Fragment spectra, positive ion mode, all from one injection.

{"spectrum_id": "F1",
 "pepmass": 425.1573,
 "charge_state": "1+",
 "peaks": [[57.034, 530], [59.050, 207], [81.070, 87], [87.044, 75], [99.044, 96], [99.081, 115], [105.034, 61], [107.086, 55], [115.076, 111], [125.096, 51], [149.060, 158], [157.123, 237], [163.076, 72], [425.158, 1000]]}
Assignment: Ion formula probably C22H26NaO7+. Another ion of the same compound would help confirm this. (p = 0.70). RT 211 s.
Peaks: 425.158: C22H26NaO7+ (precursor); 163.076: C10H11O2+; 157.123: C9H17O2+; 149.060: C9H9O2+; 125.096: C8H13O+; 115.076: C6H11O2+; 107.086: C8H11+; 105.034: C7H5O+; 99.081: C6H11O+; 99.044: C5H7O2+; 87.044: C4H7O2+; 81.070: C6H9+; 59.050: C3H7O+; 57.034: C3H5O+

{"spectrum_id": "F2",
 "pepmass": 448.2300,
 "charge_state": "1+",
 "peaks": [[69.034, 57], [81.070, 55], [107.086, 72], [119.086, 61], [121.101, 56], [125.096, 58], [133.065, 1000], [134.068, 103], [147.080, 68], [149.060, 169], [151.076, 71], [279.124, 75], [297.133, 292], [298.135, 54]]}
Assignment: C24H34NO7+; most likely C24H30O7 as [M+NH4]+. No structure assigned. (p = 0.85). RT 210 s.
Peaks: 297.133: C15H21O6+; 279.124: C15H19O5+; 151.076: C9H11O2+; 149.060: C9H9O2+; 147.080: C10H11O+; 133.065: C9H9O+; 125.096: C8H13O+; 121.101: C9H13+; 119.086: C9H11+; 107.086: C8H11+; 81.070: C6H9+; 69.034: C4H5O+

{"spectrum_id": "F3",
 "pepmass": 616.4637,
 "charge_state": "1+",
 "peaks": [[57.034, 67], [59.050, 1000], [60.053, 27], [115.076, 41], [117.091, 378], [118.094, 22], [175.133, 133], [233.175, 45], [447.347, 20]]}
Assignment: Likely PPG (10), CC(O)COC(C)COC(C)COC(C)COC(C)COC(C)COC(C)COC(C)COC(C)COC(C)CO (C30H62O11, [M+NH4]+). Likely class: Organooxygen compounds. (p = 0.81). RT 211 s.
Possible structures for C30H62O11 [M+NH4]+ (probability): PPG (10), CC(O)COC(C)COC(C)COC(C)COC(C)COC(C)COC(C)COC(C)COC(C)COC(C)CO 0.81; CC(O)COC(C)COC(C)COC(C)COC(C)COCC(C)OCC(C)OCC(C)OCC(C)OCC(C)O 0.06; none of these 0.13
Peaks: 233.175: C12H25O4+; 175.133: C9H19O3+; 117.091: C6H13O2+; 115.076: C6H11O2+; 59.050: C3H7O+; 57.034: C3H5O+

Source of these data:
Sample origin: Homo sapiens
Mass spectrometer: Q Exactive
Study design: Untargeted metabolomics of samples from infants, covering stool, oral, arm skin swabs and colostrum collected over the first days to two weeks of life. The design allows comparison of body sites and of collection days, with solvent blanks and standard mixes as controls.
This injection: extract: ethanol-water (9:1); material: oral cavity swab; method: C18 reverse phase, positive ESI, Q Exactive; time: day 0
Repository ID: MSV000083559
